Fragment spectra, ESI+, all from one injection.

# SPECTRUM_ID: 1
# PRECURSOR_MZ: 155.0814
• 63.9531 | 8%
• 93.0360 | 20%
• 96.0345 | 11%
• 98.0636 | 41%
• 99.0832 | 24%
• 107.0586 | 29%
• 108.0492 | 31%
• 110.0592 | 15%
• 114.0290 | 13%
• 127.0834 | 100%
Best ion formula, uncertain: C7H11N2O2+. This spectrum alone may not be enough to confirm it. Retention 187 s.

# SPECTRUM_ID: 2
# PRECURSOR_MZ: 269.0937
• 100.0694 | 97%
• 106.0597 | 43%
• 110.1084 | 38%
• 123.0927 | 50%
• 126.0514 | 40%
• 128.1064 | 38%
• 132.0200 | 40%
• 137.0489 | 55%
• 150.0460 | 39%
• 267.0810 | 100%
Precursor loses C5H8O4 to 137.0489. By mass alone: 123.0927 C7H11N2+. Retention 232 s.

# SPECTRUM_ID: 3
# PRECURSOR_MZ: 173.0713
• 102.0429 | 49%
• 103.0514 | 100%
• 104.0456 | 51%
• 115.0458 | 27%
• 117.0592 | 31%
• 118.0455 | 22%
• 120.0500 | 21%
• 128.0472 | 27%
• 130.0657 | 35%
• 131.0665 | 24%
Best ion formula, uncertain: C10H9N2O+. A better scan would help confirm this. Much of the strong signal is not assigned to this ion. Retention 235 s.

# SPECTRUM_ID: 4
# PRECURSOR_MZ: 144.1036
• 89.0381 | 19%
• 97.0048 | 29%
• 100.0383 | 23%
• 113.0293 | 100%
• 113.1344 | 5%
Best ion formula, uncertain: C7H14NO2+. A better scan would help confirm this. Much of the strong signal is not assigned to this ion. Retention 238 s.

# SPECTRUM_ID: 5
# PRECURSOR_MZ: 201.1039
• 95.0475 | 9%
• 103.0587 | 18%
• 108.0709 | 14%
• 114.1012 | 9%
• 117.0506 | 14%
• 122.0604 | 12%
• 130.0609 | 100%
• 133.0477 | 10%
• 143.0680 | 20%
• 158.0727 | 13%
Unassigned. Retention 186 s.

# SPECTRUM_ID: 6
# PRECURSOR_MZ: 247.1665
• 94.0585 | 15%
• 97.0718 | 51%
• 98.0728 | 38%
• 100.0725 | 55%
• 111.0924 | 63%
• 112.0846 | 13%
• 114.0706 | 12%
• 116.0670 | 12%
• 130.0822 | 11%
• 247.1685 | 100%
By mass alone: 111.0924 C6H11N2+. Retention 111 s.

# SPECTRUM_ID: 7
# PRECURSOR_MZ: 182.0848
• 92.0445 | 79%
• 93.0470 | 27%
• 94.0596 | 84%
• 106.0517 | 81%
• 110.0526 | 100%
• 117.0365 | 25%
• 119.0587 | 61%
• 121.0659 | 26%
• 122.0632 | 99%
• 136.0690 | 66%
Precursor loses C2H4O2 to 122.0632. Retention 166 s.

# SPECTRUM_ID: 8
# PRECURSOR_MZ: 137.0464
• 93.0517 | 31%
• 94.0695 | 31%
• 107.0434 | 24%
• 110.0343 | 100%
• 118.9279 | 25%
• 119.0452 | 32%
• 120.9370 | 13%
[M+H]+ of C5H4N4O; best candidate, uncertain: Allopurinol, Oc1ncnc2n[nH]cc12. Much of the strong signal is not assigned to this ion. Retention 157 s.

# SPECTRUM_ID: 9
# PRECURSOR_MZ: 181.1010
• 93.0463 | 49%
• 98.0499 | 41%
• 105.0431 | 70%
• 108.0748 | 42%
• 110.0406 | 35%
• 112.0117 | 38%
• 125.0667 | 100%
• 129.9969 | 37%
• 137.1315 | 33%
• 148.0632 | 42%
No annotation. Retention 202 s.

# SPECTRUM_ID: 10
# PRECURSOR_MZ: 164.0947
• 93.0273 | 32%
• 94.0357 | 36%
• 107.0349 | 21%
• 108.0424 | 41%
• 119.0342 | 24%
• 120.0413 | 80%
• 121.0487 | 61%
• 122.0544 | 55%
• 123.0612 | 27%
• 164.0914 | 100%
Best ion formula, uncertain: C7H10N5+. A better scan would help confirm this. Retention 194 s.

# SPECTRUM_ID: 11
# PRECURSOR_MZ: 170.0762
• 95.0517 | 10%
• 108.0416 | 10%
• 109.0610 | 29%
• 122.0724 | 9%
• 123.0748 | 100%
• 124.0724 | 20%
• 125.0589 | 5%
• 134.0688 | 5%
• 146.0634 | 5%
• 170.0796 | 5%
Best ion formula, uncertain: C7H12N3S+. A better scan would help confirm this. Much of the strong signal is not assigned to this ion. Retention 169 s.

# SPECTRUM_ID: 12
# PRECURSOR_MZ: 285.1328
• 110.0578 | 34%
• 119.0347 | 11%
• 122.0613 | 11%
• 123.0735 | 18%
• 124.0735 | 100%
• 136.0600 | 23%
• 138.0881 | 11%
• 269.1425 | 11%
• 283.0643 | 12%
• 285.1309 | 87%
No confident match or formula. Retention 125 s.

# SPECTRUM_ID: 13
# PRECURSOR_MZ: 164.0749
• 93.0219 | 5%
• 100.0735 | 100% C5H10NO+ loss of CH4OS
• 101.0723 | 11%
• 105.0627 | 31%
• 106.0646 | 8%
• 107.0266 | 12%
• 118.0551 | 5%
• 119.0585 | 11%
• 122.0854 | 5%
• 123.0655 | 5%
Best ion formula, uncertain: C6H14NO2S+. (p = 0.69). Retention 163 s.

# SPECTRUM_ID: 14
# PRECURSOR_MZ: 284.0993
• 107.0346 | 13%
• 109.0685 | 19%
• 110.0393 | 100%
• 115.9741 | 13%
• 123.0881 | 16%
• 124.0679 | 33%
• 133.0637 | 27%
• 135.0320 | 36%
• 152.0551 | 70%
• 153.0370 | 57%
The ion is C10H14N5O5+. Class: Purine nucleosides. (p = 0.98). Retention 164 s.

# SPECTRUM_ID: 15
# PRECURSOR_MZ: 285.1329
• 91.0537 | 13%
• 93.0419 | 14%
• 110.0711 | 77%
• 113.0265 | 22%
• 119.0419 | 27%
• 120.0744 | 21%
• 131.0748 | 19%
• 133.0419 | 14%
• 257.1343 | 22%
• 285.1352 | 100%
Best ion formula, uncertain: C15H17N4O2+. A better scan would help confirm this. Retention 250 s.

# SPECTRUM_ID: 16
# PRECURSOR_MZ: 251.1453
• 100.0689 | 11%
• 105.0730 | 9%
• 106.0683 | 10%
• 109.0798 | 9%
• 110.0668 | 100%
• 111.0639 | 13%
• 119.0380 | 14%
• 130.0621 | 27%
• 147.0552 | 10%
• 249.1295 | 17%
Unassigned. Retention 181 s.

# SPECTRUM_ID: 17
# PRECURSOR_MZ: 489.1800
• 98.0553 | 5%
• 114.0520 | 5%
• 125.0695 | 100% C6H9N2O+
• 126.0703 | 4%
• 153.0992 | 9%
• 181.0976 | 35%
• 245.0930 | 13%
• 267.0752 | 3%
• 269.0834 | 3%
• 272.0413 | 4%
Best ion formula, uncertain: C20H33N4O6S2+. (p = 0.81). Retention 212 s.
Chance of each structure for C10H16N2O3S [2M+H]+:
- Cyclo(L-Pro-OMet), C[S+]([O-])CCC1NC(=O)C2CCCN2C1=O: 30%
- not listed: 70%

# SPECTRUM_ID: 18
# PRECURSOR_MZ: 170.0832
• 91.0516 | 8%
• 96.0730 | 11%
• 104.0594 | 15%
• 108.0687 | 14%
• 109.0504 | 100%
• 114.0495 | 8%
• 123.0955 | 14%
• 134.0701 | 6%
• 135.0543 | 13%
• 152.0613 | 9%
C8H12NO3+; most likely C8H11NO3 as [M+H]+. No structure assigned. A better scan would help confirm this. (p = 0.83). Retention 162 s.
Chance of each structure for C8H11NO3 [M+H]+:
- pyridoxine, Cc1ncc(CO)c(CO)c1O: 35%
- MR93B, CC(O)C(=Cc1cocn1)CO: 9%
- not listed: 56%

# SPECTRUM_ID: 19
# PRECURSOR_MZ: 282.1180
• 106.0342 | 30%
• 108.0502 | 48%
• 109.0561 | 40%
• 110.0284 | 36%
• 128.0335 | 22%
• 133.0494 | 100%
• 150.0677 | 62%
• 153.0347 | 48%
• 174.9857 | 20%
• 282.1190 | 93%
Best ion formula, uncertain: C11H16N5O4+. A better scan would help confirm this. Retention 169 s.

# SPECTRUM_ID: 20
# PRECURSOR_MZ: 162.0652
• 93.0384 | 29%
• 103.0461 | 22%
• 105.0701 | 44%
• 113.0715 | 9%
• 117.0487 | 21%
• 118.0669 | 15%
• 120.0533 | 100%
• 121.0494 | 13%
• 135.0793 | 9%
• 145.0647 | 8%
Best ion formula, uncertain: C8H8N3O+. A better scan would help confirm this. Much of the strong signal is not assigned to this ion. Retention 235 s.

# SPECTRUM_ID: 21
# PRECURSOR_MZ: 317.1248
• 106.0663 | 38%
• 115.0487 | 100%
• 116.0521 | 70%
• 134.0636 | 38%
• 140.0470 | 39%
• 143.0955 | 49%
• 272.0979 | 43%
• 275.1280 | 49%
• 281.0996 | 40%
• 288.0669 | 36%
Precursor loses 2 H2O to 281.0996. Retention 238 s.

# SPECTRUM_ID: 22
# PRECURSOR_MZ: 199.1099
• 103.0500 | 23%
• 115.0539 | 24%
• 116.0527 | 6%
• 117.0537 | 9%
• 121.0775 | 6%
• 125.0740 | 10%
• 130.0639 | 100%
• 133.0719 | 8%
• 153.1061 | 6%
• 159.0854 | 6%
Tentative formulas, best first: C9H15N2O3+ 0.41. Retention 211 s.

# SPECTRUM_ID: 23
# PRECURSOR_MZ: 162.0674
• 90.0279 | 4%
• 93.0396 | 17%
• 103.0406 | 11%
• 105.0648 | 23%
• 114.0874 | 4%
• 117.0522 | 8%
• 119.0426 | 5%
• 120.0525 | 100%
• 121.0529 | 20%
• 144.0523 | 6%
Best ion formula, uncertain: C8H8N3O+. A better scan would help confirm this. Much of the strong signal is not assigned to this ion. Retention 241 s.

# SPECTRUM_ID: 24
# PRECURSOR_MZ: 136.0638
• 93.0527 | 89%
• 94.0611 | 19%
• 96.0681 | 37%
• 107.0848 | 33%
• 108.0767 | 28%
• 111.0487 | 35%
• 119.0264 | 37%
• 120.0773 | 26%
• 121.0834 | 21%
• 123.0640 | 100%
Not annotated. Retention 123 s.

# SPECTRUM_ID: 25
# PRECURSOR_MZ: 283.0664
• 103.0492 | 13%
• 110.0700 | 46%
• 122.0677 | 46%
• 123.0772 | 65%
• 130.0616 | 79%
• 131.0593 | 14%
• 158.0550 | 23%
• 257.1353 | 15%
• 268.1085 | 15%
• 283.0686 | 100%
Best ion formula, uncertain: C11H15N4OS2+. A better scan would help confirm this. Retention 278 s.

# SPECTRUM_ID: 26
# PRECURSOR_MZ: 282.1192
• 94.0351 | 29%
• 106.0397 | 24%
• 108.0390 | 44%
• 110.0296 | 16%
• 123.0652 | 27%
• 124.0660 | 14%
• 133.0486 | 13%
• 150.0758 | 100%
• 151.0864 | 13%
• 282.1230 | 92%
Precursor loses C5H8O4 to 150.0758. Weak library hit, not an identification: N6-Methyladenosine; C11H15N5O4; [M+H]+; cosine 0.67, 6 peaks. Retention 213 s.

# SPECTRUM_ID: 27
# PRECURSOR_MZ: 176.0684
• 100.0733 | 20%
• 102.0414 | 27%
• 103.0513 | 100%
• 104.0496 | 42% C7H6N+ loss of CH5NaO2
• 105.0501 | 11%
• 114.0881 | 50%
• 118.0619 | 19% C6H9NNa+ loss of C2H2O2
• 129.0415 | 16%
• 130.0623 | 99% C7H9NNa+ loss of CH2O2
• 131.0603 | 15%
Best ion formula, uncertain: C8H11NNaO2+. (p = 0.58). Retention 251 s.

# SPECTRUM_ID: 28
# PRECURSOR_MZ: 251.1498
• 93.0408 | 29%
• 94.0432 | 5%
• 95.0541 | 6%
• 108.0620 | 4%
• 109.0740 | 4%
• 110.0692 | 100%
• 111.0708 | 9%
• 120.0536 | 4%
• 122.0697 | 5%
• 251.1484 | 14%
Tentative formulas, best first: C12H19N4O2+ 0.32. Retention 192 s.

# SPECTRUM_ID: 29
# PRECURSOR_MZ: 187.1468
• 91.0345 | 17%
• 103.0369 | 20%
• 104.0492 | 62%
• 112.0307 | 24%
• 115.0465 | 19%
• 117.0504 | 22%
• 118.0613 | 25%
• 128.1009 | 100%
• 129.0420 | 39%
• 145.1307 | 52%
Not annotated. Retention 260 s.

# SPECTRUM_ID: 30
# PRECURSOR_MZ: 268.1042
• 92.0122 | 8%
• 94.0333 | 14%
• 107.0514 | 6%
• 108.0402 | 13%
• 110.0528 | 14%
• 111.0939 | 6%
• 119.0341 | 51%
• 122.0702 | 10% C6H8N3+
• 136.0605 | 100% C5H6N5+ protonated adenine
• 137.0499 | 25%
Likely Adenosine, Nc1ncnc2c1ncn2C1OC(CO)C(O)C1O (C10H13N5O4, [M+H]+). Class: Purine nucleosides. (p = 0.77). Retention 124 s.
Chance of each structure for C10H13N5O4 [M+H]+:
- Adenosine, Nc1ncnc2c1ncn2C1OC(CO)C(O)C1O: 77%
- not listed: 23%

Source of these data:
Species: Bacteria (unidentified marine isolate)
Acquired on: micrOTOF-Q II
Study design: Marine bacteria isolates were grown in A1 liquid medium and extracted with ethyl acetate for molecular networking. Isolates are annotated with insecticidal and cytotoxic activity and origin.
Medium: A1 liquid medium
Method: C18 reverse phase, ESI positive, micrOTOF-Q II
Insecticidal activity class: C
Material: bacterial culture extract
Extract: ethyl acetate
Data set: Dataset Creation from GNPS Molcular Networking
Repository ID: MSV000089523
